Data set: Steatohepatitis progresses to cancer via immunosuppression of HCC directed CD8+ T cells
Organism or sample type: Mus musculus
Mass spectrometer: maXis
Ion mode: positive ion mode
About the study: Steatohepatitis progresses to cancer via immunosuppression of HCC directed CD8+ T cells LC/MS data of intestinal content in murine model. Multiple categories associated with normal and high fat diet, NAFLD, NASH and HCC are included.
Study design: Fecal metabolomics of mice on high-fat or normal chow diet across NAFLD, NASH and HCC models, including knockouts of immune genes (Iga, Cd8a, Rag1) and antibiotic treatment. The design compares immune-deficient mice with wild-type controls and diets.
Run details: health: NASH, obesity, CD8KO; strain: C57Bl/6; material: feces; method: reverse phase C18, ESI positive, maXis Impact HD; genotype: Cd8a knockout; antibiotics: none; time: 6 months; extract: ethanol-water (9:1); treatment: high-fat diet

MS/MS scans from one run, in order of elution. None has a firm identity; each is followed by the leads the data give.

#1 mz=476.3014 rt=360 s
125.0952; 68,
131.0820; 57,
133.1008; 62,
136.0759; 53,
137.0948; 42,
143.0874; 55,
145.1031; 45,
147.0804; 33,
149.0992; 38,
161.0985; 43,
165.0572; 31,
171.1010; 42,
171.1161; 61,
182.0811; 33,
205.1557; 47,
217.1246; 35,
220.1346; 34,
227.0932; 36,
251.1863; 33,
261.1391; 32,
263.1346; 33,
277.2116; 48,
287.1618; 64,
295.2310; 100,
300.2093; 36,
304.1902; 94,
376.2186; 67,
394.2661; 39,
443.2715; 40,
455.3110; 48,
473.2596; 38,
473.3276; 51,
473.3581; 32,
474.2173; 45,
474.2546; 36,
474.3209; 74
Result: Ion formula probably C27H42NO6+.

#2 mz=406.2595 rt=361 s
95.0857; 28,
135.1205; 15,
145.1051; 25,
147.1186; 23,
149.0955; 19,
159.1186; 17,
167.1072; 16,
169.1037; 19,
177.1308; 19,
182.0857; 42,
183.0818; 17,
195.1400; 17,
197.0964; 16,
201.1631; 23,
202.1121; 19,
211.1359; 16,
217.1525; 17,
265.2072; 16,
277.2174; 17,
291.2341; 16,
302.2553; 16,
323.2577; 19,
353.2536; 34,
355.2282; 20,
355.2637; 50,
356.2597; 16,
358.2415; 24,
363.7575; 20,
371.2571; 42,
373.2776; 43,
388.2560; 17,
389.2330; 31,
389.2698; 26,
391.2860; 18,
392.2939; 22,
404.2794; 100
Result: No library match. No formula scored well. Neutral losses: NH3 to 389.2330, C5H7NO3 to 277.2174.

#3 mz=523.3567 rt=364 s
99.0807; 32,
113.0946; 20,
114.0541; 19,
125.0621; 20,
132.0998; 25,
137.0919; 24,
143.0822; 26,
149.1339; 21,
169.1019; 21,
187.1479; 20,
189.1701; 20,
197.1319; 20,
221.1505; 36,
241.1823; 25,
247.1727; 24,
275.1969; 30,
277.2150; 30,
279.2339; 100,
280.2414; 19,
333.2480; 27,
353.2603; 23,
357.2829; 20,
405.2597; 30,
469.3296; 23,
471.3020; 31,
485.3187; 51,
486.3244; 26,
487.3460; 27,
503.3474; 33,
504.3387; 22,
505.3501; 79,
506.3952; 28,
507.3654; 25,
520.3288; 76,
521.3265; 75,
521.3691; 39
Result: Ion formula probably C29H51N2O4S+. This ion alone may not settle the call.
Assigned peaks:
m/z 99.0807 C6H11O+
m/z 113.0946 C7H13O+
m/z 114.0541 C5H8NO2+
m/z 137.0919 C4H13N2O3+
m/z 143.0822 C6H11N2O2+
m/z 149.1339 C11H17+
m/z 169.1019 C13H13+
m/z 187.1479 C14H19+
m/z 197.1319 C15H17+
m/z 221.1505 C9H21N2O4+
m/z 247.1727 C13H27O2S+
m/z 275.1969 C13H27N2O4+
m/z 279.2339 C18H31O2+
m/z 353.2603 C20H37N2OS+ loss of C9H14O3
m/z 357.2829 C21H41O2S+ loss of C8H10N2O2
m/z 471.3020 C28H43N2O2S+ loss of CH8O2
m/z 505.3501 C29H49N2O3S+ loss of H2O

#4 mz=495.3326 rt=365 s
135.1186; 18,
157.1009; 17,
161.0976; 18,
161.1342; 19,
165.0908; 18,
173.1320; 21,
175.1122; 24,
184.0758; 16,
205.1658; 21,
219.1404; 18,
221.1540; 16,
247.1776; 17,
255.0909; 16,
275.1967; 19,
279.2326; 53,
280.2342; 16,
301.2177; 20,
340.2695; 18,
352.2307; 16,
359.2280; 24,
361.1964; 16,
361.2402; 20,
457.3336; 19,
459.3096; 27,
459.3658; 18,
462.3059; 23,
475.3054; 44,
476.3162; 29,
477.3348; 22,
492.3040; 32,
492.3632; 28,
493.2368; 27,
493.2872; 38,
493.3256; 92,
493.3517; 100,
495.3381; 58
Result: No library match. No formula scored well. Neutral losses: 2 H2O to 459.3096.

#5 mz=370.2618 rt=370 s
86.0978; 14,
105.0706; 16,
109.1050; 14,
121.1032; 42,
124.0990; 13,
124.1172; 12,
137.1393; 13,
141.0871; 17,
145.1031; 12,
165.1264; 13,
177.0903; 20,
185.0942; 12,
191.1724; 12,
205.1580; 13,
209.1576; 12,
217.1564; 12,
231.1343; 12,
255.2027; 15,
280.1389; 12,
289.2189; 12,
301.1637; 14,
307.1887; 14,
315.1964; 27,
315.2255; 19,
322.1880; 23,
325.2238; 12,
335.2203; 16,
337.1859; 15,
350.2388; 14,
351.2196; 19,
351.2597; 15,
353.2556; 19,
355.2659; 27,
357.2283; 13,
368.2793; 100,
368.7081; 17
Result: Ion formula probably C20H36NO5+. This spectrum alone may not be enough to confirm it. Much of the strong signal is not assigned to this ion.

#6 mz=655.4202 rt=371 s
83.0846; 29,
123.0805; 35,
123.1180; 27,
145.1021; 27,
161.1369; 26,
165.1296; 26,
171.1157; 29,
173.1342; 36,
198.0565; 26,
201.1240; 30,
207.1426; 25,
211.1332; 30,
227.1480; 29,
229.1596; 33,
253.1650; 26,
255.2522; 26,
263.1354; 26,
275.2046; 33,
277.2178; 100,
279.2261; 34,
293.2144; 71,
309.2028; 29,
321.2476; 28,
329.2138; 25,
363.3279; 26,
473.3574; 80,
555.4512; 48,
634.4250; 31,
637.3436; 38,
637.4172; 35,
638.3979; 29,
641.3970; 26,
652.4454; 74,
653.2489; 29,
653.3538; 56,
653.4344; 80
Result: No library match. No formula scored well. Neutral losses: NH3 to 638.3979. Small ions: 123.1180 C9H15+, 83.0846 C6H11+.

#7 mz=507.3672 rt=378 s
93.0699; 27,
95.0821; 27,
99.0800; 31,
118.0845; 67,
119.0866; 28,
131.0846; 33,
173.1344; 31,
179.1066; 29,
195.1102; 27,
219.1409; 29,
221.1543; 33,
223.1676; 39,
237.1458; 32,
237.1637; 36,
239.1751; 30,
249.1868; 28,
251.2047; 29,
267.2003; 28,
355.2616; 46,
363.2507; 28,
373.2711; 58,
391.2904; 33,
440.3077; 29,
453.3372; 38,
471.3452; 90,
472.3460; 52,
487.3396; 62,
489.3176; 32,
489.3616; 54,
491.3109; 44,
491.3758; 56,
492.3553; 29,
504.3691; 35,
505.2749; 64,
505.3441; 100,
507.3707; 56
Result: Ion formula probably C30H51O6+.

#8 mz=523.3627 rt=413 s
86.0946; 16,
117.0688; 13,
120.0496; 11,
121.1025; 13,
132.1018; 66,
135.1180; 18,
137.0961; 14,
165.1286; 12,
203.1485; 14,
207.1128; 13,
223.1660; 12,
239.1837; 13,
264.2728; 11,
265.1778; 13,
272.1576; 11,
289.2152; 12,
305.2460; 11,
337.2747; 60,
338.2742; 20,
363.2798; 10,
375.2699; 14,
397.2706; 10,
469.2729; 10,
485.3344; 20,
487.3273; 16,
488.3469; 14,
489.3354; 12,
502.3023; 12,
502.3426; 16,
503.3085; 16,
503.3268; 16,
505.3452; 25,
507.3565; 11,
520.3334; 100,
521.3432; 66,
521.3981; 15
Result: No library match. No formula scored well. Small ions: 135.1180 C10H15+, 121.1025 C9H13+, 86.0946 C5H12N+. Often a marker: 86.0946 (leucine or isoleucine immonium); isomers are possible.

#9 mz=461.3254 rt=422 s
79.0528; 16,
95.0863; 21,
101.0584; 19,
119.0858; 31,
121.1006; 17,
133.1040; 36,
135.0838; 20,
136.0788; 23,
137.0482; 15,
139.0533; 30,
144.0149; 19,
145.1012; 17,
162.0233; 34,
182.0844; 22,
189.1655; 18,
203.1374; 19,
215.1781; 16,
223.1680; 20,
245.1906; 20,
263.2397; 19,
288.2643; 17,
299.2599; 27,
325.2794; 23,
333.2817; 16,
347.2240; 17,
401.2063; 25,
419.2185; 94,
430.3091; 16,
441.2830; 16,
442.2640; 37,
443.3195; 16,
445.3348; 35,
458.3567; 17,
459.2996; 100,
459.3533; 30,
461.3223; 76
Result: Ion formula probably C28H45O5+. A better scan would help confirm this.

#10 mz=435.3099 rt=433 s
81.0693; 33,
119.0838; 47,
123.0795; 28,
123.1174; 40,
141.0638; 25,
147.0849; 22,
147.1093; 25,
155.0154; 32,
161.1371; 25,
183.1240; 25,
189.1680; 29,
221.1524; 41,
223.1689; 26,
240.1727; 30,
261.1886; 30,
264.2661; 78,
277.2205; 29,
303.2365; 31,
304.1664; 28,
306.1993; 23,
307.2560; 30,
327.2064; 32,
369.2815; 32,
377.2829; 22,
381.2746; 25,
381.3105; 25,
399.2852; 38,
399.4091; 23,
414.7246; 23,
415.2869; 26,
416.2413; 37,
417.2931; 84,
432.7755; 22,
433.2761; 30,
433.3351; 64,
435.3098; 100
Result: Ion formula probably C26H43O5+.

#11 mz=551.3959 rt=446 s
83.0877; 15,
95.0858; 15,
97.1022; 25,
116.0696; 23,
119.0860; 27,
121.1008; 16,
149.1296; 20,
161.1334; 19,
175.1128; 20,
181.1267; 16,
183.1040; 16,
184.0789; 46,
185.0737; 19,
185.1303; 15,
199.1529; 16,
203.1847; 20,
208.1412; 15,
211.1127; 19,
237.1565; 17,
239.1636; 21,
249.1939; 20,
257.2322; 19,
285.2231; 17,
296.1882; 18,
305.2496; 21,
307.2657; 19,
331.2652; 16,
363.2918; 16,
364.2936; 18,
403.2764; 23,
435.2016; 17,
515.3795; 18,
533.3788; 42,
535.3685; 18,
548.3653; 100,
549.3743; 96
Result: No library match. No formula scored well. Small ions: 119.0860 C9H11+, 116.0696 C5H10NO2+, 97.1022 C7H13+, 95.0858 C7H11+.

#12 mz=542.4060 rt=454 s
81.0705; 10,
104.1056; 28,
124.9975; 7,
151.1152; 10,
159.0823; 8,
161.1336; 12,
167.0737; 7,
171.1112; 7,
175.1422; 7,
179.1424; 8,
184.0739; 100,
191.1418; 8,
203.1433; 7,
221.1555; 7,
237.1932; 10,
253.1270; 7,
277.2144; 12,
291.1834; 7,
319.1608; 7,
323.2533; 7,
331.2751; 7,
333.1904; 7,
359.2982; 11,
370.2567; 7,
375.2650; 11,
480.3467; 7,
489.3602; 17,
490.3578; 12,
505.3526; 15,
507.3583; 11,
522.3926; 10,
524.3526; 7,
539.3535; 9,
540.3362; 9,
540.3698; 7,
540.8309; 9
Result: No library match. No formula scored well. Small ions: 104.1056 C5H14NO+, 81.0705 C6H9+. Often a marker: 104.1056 (choline); isomers are possible.

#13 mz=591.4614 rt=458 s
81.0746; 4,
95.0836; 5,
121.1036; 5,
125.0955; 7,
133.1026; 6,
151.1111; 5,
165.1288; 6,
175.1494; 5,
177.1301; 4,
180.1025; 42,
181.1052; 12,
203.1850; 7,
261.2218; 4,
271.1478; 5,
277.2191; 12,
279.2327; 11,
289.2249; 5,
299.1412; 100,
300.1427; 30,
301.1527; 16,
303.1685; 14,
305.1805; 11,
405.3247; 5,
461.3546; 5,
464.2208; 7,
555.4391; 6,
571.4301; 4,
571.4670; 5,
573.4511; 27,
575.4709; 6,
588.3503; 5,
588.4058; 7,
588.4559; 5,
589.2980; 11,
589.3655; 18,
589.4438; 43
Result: Ion formula probably C36H63O6+. This spectrum alone may not be enough to confirm it.

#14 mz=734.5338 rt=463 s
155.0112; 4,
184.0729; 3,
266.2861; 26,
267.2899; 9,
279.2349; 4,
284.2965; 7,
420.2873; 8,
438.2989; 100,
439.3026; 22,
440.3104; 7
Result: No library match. Candidate ion formulas, none certain: C39H77NO9P+, score 0.30.

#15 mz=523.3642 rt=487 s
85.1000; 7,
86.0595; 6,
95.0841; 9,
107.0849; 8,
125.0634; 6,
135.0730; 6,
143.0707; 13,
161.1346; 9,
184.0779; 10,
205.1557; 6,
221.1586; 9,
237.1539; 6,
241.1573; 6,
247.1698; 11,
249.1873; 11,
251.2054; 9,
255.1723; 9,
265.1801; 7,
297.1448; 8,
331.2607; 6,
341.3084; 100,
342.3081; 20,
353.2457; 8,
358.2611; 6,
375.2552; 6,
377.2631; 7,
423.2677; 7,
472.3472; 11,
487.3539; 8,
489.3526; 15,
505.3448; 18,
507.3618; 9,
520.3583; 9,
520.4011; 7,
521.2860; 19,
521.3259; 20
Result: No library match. No formula scored well. Small ions: 86.0595 C4H8NO+, 85.1000 C6H13+.

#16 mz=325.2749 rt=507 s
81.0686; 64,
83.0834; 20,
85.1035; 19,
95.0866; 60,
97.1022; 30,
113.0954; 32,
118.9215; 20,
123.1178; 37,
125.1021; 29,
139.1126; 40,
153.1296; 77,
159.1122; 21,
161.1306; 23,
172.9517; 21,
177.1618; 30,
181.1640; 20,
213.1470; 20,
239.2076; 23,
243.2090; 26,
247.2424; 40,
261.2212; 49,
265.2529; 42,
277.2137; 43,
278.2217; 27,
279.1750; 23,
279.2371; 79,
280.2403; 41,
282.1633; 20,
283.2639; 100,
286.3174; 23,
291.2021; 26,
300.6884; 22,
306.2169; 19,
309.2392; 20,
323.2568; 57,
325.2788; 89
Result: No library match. No formula scored well. Neutral losses: C2H2O to 283.2639, C2H4O2 to 265.2529. Small ions: 123.1178 C9H15+, 97.1022 C7H13+, 95.0866 C7H11+.
